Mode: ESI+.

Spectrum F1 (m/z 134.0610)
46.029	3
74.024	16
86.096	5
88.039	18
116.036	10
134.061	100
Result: Unassigned.

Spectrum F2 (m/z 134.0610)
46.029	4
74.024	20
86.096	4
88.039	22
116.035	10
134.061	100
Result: Unknown.

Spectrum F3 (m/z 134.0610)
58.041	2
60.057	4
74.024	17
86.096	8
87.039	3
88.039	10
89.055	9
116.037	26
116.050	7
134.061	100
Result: Mass differences fit H2O to 116.050.

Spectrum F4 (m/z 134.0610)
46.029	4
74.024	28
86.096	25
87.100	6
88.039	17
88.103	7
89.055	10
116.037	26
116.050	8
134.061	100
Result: Mass differences fit H2O to 116.050.

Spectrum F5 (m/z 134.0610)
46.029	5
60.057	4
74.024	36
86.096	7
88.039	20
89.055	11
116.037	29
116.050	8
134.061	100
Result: Mass differences fit H2O to 116.050.

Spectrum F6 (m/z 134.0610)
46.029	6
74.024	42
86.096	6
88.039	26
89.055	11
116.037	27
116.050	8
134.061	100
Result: Mass differences fit H2O to 116.050.

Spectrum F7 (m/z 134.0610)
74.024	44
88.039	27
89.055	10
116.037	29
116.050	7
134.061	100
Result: Mass differences fit H2O to 116.050.

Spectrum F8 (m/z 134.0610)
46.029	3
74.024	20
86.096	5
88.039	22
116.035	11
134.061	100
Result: Unknown.
